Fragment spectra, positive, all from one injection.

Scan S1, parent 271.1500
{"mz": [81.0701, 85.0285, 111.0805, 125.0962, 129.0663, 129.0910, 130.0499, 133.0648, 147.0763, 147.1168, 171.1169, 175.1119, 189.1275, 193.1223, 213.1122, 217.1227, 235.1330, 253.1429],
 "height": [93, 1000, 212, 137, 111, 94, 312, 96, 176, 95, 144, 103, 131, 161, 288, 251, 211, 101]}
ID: Tentative composition C12H24NaO5+. This ion alone may not settle the call. Observed at 2.6 min.

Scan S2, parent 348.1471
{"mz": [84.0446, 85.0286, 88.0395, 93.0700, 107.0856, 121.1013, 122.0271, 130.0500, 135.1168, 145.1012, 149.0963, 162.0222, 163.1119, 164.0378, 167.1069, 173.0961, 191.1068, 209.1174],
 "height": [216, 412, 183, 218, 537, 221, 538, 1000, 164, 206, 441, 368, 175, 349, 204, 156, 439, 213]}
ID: C15H26NO6S+; most likely C15H25NO6S as [M+H]+. No structure assigned. This scan alone may not settle the call. Observed at 2.6 min.
Fragment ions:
  84.0446 C4H6NO+
  85.0286 C4H5O2+
  88.0395 C3H6NO2+
  93.0700 C7H9+
  107.0856 C8H11+
  121.1013 C9H13+
  122.0271 C3H8NO2S+
  130.0500 C5H8NO3+
  135.1168 C10H15+
  145.1012 C11H13+
  149.0963 C10H13O+
  162.0222 C5H8NO3S+
  163.1119 C11H15O+
  164.0378 C5H10NO3S+
  167.1069 C10H15O2+
  173.0961 C12H13O+
  191.1068 C12H15O2+
  209.1174 C12H17O3+

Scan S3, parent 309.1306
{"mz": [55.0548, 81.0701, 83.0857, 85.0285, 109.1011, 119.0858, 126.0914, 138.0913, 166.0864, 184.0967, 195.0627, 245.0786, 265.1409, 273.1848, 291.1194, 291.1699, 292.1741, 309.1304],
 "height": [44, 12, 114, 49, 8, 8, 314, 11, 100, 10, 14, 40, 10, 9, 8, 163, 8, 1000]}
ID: Tentative composition C14H22NaO6+. This ion alone may not settle the call. Observed at 2.6 min.

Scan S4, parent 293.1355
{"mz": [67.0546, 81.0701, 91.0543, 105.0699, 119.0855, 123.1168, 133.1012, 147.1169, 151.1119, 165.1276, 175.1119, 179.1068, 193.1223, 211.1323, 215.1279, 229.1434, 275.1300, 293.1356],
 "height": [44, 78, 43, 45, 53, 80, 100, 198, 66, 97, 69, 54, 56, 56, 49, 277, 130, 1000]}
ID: C14H22NaO5+; most likely C14H22O5 as [M+Na]+. No structure assigned. This scan alone may not settle the call. Observed at 2.6 min.
Fragment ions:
  67.0546 C5H7+
  81.0701 C6H9+
  91.0543 C7H7+
  105.0699 C8H9+
  119.0855 C9H11+
  123.1168 C9H15+
  133.1012 C10H13+
  147.1169 C11H15+
  151.1119 C10H15O+
  165.1276 C11H17O+
  175.1119 C12H15O+
  179.1068 C11H15O2+
  193.1223 C12H17O2+
  211.1323 C12H19O3+ (C2H3NaO2 lost)
  215.1279 C11H19O4+ (C3H3NaO lost)
  229.1434 C12H21O4+ (C2HNaO lost)
  293.1356 C14H22NaO5+ (precursor)

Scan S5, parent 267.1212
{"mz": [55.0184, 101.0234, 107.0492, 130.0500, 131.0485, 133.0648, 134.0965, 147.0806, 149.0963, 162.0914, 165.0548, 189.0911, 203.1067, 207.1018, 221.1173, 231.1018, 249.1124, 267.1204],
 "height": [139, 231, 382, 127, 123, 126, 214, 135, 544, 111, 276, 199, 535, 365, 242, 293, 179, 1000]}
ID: Candidate ion formulas, none certain: C14H19O5+ (score 0.68, explains 87%). Assuming C14H19O5+: peaks explained: 249.1124 C14H17O4+, 231.1018 C14H15O3+, 221.1173 C13H17O3+, 207.1018 C12H15O3+, 203.1067 C13H15O2+, 189.0911 C12H13O2+, 165.0548 C9H9O3+, 149.0963 C10H13O+, 147.0806 C10H11O+, 133.0648 C9H9O+, 131.0485 C9H7O+, 107.0492 C7H7O+, 101.0234 C4H5O3+, 55.0184 C3H3O+. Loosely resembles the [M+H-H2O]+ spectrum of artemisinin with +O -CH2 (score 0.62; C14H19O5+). Observed at 2.6 min.

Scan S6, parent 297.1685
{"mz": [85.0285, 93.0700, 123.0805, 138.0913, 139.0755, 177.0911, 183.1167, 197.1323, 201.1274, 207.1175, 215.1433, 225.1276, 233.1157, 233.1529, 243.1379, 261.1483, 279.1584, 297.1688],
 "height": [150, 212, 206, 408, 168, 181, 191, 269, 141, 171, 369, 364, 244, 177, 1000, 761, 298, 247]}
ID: Tentative composition C16H25O5+. This ion alone may not settle the call. Observed at 2.6 min.
Fragment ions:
  85.0285 C4H5O2+
  93.0700 C7H9+
  123.0805 C8H11O+
  139.0755 C8H11O2+
  177.0911 C11H13O2+
  183.1167 C14H15+
  197.1323 C15H17+
  201.1274 C14H17O+ (C2H8O4 lost)
  207.1175 C16H15+ (H10O5 lost)
  215.1433 C15H19O+ (CH6O4 lost)
  225.1276 C16H17O+ (H8O4 lost)
  233.1529 C15H21O2+ (CH2O2 + H2O lost)
  243.1379 C16H19O2+ (3 H2O lost)
  261.1483 C16H21O3+ (2 H2O lost)
  279.1584 C16H23O4+ (H2O lost)
  297.1688 C16H25O5+ (precursor)

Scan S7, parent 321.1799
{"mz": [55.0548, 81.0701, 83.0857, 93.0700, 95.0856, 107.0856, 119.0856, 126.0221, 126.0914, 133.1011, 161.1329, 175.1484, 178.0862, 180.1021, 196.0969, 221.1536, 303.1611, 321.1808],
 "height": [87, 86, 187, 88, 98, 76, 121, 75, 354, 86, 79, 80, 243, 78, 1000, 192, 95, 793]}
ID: Tentative composition C17H25N2O4+. Observed at 2.7 min.
Fragment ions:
  55.0548 C4H7+
  81.0701 C6H9+
  83.0857 C6H11+
  93.0700 C7H9+
  95.0856 C7H11+
  107.0856 C8H11+
  119.0856 C9H11+
  126.0914 C7H12NO+
  133.1011 C10H13+
  161.1329 C12H17+
  175.1484 C13H19+
  178.0862 C10H12NO2+
  180.1021 C10H14NO2+
  196.0969 C10H14NO3+
  221.1536 C14H21O2+
  321.1808 C17H25N2O4+ (precursor)

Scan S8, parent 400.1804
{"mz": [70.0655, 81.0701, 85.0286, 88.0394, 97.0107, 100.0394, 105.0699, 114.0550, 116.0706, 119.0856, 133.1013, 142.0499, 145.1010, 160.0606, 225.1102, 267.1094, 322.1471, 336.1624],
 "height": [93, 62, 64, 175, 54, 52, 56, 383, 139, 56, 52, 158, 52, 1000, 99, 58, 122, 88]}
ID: Low-mass fragments fit 145.1010 C11H13+, 142.0499 C6H8NO3+, 133.1013 C10H13+, 119.0856 C9H11+, 116.0706 C5H10NO2+, 114.0550 C5H8NO2+, 105.0699 C8H9+, 100.0394 C4H6NO2+, 88.0394 C3H6NO2+, 85.0286 C4H5O2+, 81.0701 C6H9+, 70.0655 C4H8N+. Candidate ion formulas, none certain: C19H30NO6S+ (score 0.10, explains 95%). Observed at 2.7 min.

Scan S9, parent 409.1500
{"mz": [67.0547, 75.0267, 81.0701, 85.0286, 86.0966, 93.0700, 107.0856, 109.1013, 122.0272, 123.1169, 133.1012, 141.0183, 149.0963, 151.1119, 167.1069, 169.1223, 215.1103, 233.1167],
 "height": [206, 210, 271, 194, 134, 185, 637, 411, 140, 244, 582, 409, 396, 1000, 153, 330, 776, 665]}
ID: Losses from the precursor: C6H8O6 to 233.1167. Low-mass fragments fit 151.1119 C10H15O+, 149.0963 C10H13O+, 133.1012 C10H13+, 123.1169 C9H15+, 109.1013 C8H13+, 107.0856 C8H11+, 93.0700 C7H9+, 86.0966 C5H12N+, 85.0286 C4H5O2+, 81.0701 C6H9+, 67.0547 C5H7+. Observed at 2.7 min.

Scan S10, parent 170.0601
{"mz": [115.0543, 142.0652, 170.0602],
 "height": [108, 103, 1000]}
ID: The ion is C11H8NO+. Observed at 2.7 min.
Chance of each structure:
  3-amino-2-naphthoic acid, Nc1cc2ccccc2cc1C(=O)O as [M+H-H2O]+ (0.13)
  Indoleacrylic acid, O=C(O)C=Cc1c[nH]c2ccccc12 as [M+H-H2O]+ (0.04)
  pyrrolo[1,2-a]indol-4-one, O=C1c2ccccc2-n2cccc21 as [M+H]+ (0.04)
  2H-indeno[1,2-c]pyrrol-4-one, O=C1c2ccccc2-c2c[nH]cc21 as [M+H]+ (0.03)
  1H-indeno[1,2-b]pyrrol-4-one, O=C1c2ccccc2-c2[nH]ccc21 as [M+H]+ (0.03)
  not listed (0.73)
Fragment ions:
  115.0543 C9H7+ (C2HNO lost)
  142.0652 C10H8N+ (CO lost)
  170.0602 C11H8NO+ (precursor)

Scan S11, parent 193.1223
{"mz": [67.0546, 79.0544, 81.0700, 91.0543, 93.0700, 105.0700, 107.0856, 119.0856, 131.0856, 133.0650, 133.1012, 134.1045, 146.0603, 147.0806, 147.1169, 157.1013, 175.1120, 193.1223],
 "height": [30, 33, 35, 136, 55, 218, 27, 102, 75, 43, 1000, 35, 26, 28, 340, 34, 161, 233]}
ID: Likely Jasmonic acid, CCC=CCC1C(=O)CCC1CC(=O)O or a close isomer (C12H18O3, [M+H-H2O]+). Observed at 2.7 min.
Chance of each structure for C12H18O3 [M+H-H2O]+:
  Jasmonic acid, CCC=CCC1C(=O)CCC1CC(=O)O (0.46)
  not listed (0.54)
Fragment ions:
  91.0543 C7H7+
  93.0700 C7H9+
  105.0700 C8H9+ (C4H8O2 lost)
  119.0856 C9H11+ (C3H6O2 lost)
  131.0856 C10H11+ (C2H6O2 lost)
  133.0650 C9H9O+ (C3H8O lost)
  133.1012 C10H13+ (C2H4O2 lost)
  147.1169 C11H15+ (CH2O2 lost)
  175.1120 C12H15O+ (H2O lost)
  193.1223 C12H17O2+ (precursor)

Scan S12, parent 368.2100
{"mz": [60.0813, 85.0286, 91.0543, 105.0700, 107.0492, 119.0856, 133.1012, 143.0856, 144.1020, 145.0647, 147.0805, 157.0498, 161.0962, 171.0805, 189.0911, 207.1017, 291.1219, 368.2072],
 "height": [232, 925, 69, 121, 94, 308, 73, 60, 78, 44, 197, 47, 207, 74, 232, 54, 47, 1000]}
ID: Low-mass fragments fit 143.0856 C11H11+, 133.1012 C10H13+, 119.0856 C9H11+, 107.0492 C7H7O+, 105.0700 C8H9+, 91.0543 C7H7+, 85.0286 C4H5O2+, 60.0813 C3H10N+. Often a marker: 85.0286 (the acylcarnitine marker); isomers are possible. Candidate ion formulas, none certain: C16H34NO6S+ (score 0.24, explains 91%); C19H31ClN3O2+ (score 0.09, explains 91%). Observed at 2.7 min.

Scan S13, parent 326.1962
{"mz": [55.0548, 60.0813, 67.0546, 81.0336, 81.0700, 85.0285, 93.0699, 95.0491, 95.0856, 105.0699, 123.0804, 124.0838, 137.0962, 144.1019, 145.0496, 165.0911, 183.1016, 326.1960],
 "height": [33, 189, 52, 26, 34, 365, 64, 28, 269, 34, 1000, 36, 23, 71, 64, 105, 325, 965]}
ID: A weak lead: CAR 10:3;O, C17H27NO5, [M+H]+. Observed at 2.7 min.
Fragment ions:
  60.0813 C3H10N+
  67.0546 C5H7+
  85.0285 C4H5O2+
  93.0699 C7H9+
  95.0856 C7H11+
  123.0804 C8H11O+
  144.1019 C7H14NO2+
  145.0496 C6H9O4+
  165.0911 C10H13O2+
  183.1016 C10H15O3+
  326.1960 C17H28NO5+ (precursor)

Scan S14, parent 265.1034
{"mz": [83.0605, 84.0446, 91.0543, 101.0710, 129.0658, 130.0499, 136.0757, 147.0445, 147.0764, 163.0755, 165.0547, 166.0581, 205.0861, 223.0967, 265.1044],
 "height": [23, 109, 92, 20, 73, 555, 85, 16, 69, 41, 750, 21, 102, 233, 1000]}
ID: C12H18NaO5+; most likely C12H18O5 as [M+Na]+. No structure assigned. This scan alone may not settle the call. Observed at 2.7 min.
Fragment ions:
  91.0543 C7H7+
  163.0755 C10H11O2+
  165.0547 C9H9O3+
  205.0861 C12H13O3+ (H5NaO2 lost)
  223.0967 C12H15O4+ (H3NaO lost)
  265.1044 C12H18NaO5+ (precursor)

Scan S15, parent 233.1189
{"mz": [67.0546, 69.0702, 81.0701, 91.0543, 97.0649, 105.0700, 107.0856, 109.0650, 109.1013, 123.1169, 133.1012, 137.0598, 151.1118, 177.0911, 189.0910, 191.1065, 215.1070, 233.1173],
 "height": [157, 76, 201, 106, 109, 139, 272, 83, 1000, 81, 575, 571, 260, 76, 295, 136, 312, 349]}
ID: C14H17O3+; most likely C14H16O3 as [M+H]+. No structure assigned. Observed at 2.7 min.
Fragment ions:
  67.0546 C5H7+
  69.0702 C5H9+
  81.0701 C6H9+
  91.0543 C7H7+
  97.0649 C6H9O+
  105.0700 C8H9+
  107.0856 C8H11+
  109.0650 C7H9O+
  109.1013 C8H13+
  133.1012 C10H13+
  137.0598 C8H9O2+ (C6H8O lost)
  151.1118 C10H15O+ (C4H2O2 lost)
  177.0911 C11H13O2+ (C3H4O lost)
  189.0910 C12H13O2+ (C2H4O lost)
  191.1065 C12H15O2+ (C2H2O lost)
  215.1070 C14H15O2+ (H2O lost)
  233.1173 C14H17O3+ (precursor)

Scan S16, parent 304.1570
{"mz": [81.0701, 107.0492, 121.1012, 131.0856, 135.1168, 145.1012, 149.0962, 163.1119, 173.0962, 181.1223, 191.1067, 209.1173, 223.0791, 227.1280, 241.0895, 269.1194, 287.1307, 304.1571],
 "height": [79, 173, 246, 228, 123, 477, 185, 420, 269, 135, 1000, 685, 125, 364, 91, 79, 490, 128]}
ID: Tentative composition C14H26NO4S+. This scan alone may not settle the call. Observed at 2.7 min.
Fragment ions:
  81.0701 C6H9+
  107.0492 C7H7O+
  121.1012 C9H13+
  131.0856 C10H11+
  135.1168 C10H15+
  145.1012 C11H13+
  149.0962 C10H13O+
  163.1119 C11H15O+
  173.0962 C12H13O+
  181.1223 C11H17O2+
  191.1067 C12H15O2+
  209.1173 C12H17O3+ (C2H9NOS lost)
  223.0791 C12H15O2S+ (C2H11NO2 lost)
  227.1280 C12H19O4+ (C2H7NS lost)
  241.0895 C12H17O3S+ (C2H9NO lost)
  269.1194 C14H21O3S+ (H2O + NH3 lost)
  287.1307 C14H23O4S+ (NH3 lost)
  304.1571 C14H26NO4S+ (precursor)

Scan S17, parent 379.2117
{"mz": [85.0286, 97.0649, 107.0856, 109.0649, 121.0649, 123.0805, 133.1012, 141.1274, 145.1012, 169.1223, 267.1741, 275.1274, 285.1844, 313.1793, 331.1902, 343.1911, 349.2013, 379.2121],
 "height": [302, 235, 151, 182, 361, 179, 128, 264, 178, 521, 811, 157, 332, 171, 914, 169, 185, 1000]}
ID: Likely 18-hydroxycortisol, CC12CCC(=O)C=C1CCC1C2C(O)CC2(CO)C1CCC2(O)C(=O)CO or a close isomer (C21H30O6, [M+H]+). Class: Steroids and steroid derivatives. Observed at 2.7 min.
Chance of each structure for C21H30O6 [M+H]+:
  18-hydroxycortisol, CC12CCC(=O)C=C1CCC1C2C(O)CC2(CO)C1CCC2(O)C(=O)CO (0.06)
  CC12CCC(=O)C=C1CCC1C2C(O)CC23COC(O)(CO)C2(O)CCC13 (0.04)
  not listed (0.90)
Fragment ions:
  85.0286 C4H5O2+
  97.0649 C6H9O+
  107.0856 C8H11+
  109.0649 C7H9O+
  121.0649 C8H9O+
  123.0805 C8H11O+
  133.1012 C10H13+
  141.1274 C9H17O+
  145.1012 C11H13+
  169.1223 C10H17O2+
  267.1741 C19H23O+
  275.1274 C16H19O4+
  285.1844 C19H25O2+ (C2H6O4 lost)
  313.1793 C20H25O3+ (CH6O3 lost)
  331.1902 C20H27O4+ (CH4O2 lost)
  343.1911 C21H27O4+ (2 H2O lost)
  349.2013 C20H29O5+ (CH2O lost)
  379.2121 C21H31O6+ (precursor)

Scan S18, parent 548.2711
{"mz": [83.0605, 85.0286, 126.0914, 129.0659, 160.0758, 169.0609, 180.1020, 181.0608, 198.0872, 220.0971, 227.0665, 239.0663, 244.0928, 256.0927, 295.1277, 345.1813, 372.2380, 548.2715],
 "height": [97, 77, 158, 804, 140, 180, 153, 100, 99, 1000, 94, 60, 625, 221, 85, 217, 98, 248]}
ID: Low-mass fragments fit 169.0609 C7H9N2O3+, 129.0659 C5H9N2O2+, 85.0286 C4H5O2+, 83.0605 C4H7N2+. Candidate ion formulas, none certain: C26H38N5O8+ (score 0.08, explains 100%). Observed at 2.7 min.

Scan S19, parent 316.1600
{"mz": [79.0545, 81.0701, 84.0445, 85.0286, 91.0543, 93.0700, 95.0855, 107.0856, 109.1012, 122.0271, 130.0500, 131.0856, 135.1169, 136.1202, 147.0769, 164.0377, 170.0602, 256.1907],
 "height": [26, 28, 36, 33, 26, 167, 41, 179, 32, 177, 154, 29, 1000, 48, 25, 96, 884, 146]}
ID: Tentative composition C15H26NO4S+. Observed at 2.8 min.
Fragment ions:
  93.0700 C7H9+
  95.0855 C7H11+
  107.0856 C8H11+
  122.0271 C3H8NO2S+
  130.0500 C5H8NO3+
  135.1169 C10H15+
  164.0377 C5H10NO3S+
  170.0602 C11H8NO+
  256.1907 C14H26NO3+ (COS lost)

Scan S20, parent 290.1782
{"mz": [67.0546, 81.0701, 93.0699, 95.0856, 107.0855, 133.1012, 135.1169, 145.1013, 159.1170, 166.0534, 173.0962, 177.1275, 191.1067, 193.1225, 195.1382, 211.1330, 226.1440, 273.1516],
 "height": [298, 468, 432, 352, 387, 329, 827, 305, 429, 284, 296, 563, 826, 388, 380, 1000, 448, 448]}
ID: The ion is C14H28NO3S+. This scan alone may not settle the call. Observed at 2.8 min.
Fragment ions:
  67.0546 C5H7+
  81.0701 C6H9+
  93.0699 C7H9+
  95.0856 C7H11+
  107.0855 C8H11+
  133.1012 C10H13+
  135.1169 C10H15+
  145.1013 C11H13+
  159.1170 C12H15+
  166.0534 C5H12NO3S+
  177.1275 C12H17O+
  193.1225 C12H17O2+ (C2H11NOS lost)
  195.1382 C12H19O2+ (C2H9NOS lost)
  211.1330 C12H19O3+ (C2H9NS lost)
  226.1440 C12H20NO3+ (C2H8S lost)
  273.1516 C14H25O3S+ (NH3 lost)

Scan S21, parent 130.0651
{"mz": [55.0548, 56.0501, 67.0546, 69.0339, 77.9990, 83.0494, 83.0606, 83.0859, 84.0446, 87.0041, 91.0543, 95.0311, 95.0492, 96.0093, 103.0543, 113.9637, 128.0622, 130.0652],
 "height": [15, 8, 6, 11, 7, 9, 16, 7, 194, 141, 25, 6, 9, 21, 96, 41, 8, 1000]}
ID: The ion is C9H8N+. This scan alone may not settle the call. Observed at 2.8 min.

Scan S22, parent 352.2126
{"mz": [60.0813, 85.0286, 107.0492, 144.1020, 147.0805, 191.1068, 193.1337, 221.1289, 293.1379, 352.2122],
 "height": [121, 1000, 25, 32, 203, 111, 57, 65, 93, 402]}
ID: C19H30NO5+; most likely C19H29NO5 as [M+H]+. No structure assigned. Class: Fatty Acyls. Observed at 2.8 min.
Fragment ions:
  60.0813 C3H10N+
  85.0286 C4H5O2+
  147.0805 C10H11O+
  191.1068 C12H15O2+
  293.1379 C16H21O5+ (C3H9N lost)
  352.2122 C19H30NO5+ (precursor)

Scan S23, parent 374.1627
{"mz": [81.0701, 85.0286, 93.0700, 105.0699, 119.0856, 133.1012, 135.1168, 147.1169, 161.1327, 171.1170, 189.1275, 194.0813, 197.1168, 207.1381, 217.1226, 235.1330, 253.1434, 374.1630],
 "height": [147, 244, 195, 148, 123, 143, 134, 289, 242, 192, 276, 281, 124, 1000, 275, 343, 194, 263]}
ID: Tentative composition C17H28NO6S+. Observed at 2.8 min.
Fragment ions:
  81.0701 C6H9+
  85.0286 C4H5O2+
  93.0700 C7H9+
  105.0699 C8H9+
  119.0856 C9H11+
  133.1012 C10H13+
  135.1168 C10H15+
  147.1169 C11H15+
  161.1327 C12H17+
  171.1170 C13H15+
  189.1275 C13H17O+
  194.0813 C10H12NO3+
  197.1168 C11H17O3+
  207.1381 C13H19O2+
  217.1226 C14H17O2+
  235.1330 C14H19O3+
  253.1434 C14H21O4+
  374.1630 C17H28NO6S+ (precursor)

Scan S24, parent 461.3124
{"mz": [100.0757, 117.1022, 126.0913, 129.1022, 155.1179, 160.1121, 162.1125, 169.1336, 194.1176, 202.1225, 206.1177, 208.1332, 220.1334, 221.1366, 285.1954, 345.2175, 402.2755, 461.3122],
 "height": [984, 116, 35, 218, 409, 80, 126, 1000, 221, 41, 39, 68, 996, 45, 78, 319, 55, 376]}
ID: Low-mass fragments fit 160.1121 C11H14N+, 117.1022 C5H13N2O+. Candidate ion formulas, none certain: C25H41N4O4+ (score 0.27, explains 98%). Observed at 2.8 min.

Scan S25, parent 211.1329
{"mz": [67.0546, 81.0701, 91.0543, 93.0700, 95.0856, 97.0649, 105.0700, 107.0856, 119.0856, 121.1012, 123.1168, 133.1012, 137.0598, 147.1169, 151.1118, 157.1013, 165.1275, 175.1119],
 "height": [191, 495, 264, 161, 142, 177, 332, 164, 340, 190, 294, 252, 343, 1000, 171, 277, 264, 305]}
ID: A weak lead: FA 12:2;O2, C12H20O4, [M+H-H2O]+. Observed at 2.8 min.
Fragment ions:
  67.0546 C5H7+
  81.0701 C6H9+
  91.0543 C7H7+
  93.0700 C7H9+
  95.0856 C7H11+
  97.0649 C6H9O+
  105.0700 C8H9+
  107.0856 C8H11+
  119.0856 C9H11+ (C3H8O3 lost)
  121.1012 C9H13+ (C3H6O3 lost)
  123.1168 C9H15+ (C3H4O3 lost)
  133.1012 C10H13+ (C2H6O3 lost)
  137.0598 C8H9O2+ (C4H10O lost)
  147.1169 C11H15+ (CH2O2 + H2O lost)
  151.1118 C10H15O+ (C2H4O2 lost)
  157.1013 C12H13+ (3 H2O lost)
  165.1275 C11H17O+ (CH2O2 lost)
  175.1119 C12H15O+ (2 H2O lost)

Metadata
Species: Homo sapiens
Instrument: Q Exactive
Preparation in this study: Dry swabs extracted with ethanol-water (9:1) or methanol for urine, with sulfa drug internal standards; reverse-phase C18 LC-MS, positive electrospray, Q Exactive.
Material: urine
Method: C18 positive ESI, Q Exactive
Clinical group: healthy
Extract: methanol
Title: Amerindians UrbanizationGradient
Tags: feces, urine, skin, urban
